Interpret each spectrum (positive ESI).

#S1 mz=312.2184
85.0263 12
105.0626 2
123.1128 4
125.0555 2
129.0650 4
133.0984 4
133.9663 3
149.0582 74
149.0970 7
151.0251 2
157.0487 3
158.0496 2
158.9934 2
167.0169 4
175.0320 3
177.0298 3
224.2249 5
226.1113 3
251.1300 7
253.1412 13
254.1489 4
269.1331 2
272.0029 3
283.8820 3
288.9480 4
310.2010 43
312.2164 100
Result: Tentative composition C17H30NO4+. The call may need more than this one scan. Observed at 3.0 min.

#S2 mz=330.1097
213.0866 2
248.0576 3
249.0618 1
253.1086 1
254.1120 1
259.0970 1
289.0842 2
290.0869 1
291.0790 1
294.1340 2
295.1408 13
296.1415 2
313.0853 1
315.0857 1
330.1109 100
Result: Tentative composition C16H17ClN5O+. Observed at 3.0 min.

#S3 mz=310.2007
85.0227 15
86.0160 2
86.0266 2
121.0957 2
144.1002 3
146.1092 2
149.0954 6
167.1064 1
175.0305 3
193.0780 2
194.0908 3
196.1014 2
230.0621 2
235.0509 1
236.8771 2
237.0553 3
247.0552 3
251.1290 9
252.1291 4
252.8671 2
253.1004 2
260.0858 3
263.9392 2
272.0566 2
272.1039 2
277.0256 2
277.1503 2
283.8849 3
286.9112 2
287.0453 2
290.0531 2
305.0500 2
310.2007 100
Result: Composition C17H28NO4+; not identified further. This scan alone may not settle the call. Observed at 3.1 min.

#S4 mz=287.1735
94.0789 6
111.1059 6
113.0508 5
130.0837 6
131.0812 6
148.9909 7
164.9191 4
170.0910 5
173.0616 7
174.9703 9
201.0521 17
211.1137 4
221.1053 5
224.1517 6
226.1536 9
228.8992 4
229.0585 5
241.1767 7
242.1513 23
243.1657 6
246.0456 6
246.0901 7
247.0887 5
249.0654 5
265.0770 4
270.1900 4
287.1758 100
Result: Tentative composition C17H23N2O2+. Another ion of the same compound would help confirm this. Observed at 3.1 min.

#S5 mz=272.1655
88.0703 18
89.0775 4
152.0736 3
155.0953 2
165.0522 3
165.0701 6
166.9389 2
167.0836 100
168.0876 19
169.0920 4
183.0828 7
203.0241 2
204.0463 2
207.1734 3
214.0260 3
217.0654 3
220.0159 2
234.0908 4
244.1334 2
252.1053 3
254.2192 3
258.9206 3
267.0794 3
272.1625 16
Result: Tentative composition C17H22NO2+. This scan alone may not settle the call. Observed at 3.2 min.

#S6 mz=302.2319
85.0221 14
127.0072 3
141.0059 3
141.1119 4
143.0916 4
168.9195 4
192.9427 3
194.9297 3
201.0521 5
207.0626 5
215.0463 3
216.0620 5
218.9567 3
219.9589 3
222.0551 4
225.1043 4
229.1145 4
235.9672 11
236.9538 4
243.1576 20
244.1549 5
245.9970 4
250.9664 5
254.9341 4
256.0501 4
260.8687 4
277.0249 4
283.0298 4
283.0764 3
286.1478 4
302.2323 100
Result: Tentative composition C16H32NO4+. This scan alone may not settle the call. Observed at 3.2 min.

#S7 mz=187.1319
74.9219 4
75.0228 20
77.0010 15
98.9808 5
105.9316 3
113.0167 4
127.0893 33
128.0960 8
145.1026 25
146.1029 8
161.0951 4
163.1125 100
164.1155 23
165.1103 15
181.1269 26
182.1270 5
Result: Tentative composition C10H19O3+. Another ion of the same compound would help confirm this. Much of the strong signal is not assigned to this ion. Observed at 3.3 min.

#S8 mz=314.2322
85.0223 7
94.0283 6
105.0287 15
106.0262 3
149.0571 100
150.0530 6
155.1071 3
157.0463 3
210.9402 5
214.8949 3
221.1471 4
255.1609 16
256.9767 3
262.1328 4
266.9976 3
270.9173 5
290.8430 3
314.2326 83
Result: Tentative composition C17H32NO4+. This scan alone may not settle the call. Much of the strong signal is not assigned to this ion. Observed at 3.4 min.

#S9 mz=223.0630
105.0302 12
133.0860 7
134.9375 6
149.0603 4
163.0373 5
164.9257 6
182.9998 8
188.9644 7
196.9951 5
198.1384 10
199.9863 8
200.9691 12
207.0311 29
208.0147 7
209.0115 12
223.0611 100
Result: Reads as siloxane background ion. This scan alone may not settle the call. Observed at 3.6 min.

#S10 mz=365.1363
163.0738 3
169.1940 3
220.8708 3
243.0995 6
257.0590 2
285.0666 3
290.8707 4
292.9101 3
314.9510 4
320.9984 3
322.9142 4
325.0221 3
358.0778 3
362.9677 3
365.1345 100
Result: Tentative composition C20H22NaO5+. Another ion of the same compound would help confirm this. Observed at 3.6 min.

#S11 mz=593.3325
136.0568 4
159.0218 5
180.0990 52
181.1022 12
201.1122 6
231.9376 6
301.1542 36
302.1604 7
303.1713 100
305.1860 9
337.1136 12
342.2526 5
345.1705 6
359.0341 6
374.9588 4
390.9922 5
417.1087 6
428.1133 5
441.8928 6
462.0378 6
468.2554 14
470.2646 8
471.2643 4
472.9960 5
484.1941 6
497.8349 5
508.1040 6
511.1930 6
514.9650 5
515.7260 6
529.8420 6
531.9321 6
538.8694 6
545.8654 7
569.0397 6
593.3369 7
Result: Ion C33H45N4O6+, likely [M+H]+ of C33H44N4O6; structure open. Likely class: Tetrapyrroles and derivatives. Observed at 3.7 min.
Ranked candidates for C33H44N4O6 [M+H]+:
0.47 Urobilinogen, CCC1=C(C)C(Cc2[nH]c(Cc3[nH]c(CC4NC(=O)C(C)=C4CC)c(C)c3CCC(=O)O)c(CCC(=O)O)c2C)NC1=O
0.03 CCC1=C(C)C(Cc2[nH]c(Cc3[nH]c(CC4NC(=O)C(CC)=C4C)c(C)c3CCC(=O)O)c(CCC(=O)O)c2C)NC1=O
0.50 none of these

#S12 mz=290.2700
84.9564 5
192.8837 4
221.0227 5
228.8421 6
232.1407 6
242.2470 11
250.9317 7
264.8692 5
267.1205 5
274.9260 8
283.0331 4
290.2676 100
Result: Tentative composition C16H36NO3+. This scan alone may not settle the call. Observed at 3.8 min.

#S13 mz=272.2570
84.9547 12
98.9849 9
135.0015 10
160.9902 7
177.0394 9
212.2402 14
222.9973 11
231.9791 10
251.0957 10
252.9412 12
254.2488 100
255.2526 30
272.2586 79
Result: Tentative composition C16H34NO2+. Observed at 3.8 min.
Ranked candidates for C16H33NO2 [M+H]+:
0.10 3-dehydrohexadecasphinganine, CCCCCCCCCCCCCC(=O)C(N)CO
0.90 none of these

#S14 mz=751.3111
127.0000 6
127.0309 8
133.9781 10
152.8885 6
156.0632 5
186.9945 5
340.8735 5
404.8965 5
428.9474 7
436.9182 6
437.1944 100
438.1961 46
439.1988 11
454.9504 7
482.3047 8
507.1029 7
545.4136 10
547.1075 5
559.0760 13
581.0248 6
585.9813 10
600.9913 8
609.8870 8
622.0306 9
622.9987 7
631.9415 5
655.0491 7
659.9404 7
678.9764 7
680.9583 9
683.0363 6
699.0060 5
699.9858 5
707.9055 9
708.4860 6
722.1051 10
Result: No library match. No confident formula. Observed at 4.0 min.

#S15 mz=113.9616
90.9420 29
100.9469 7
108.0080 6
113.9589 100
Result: Reads as inorganic or metal-containing ion. Observed at 4.1 min.

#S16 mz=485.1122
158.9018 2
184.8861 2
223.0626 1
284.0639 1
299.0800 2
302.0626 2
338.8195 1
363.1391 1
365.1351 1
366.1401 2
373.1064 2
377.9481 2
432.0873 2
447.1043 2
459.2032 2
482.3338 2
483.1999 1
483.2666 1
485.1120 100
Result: Tentative composition C23H21F3N2NaO3S+. Another ion of the same compound would help confirm this. Observed at 5.1 min.

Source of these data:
Species: Homo sapiens
Acquired on: maXis
Clinical group: healthy
Material: urine
Project: DrugMetabolism
Accession: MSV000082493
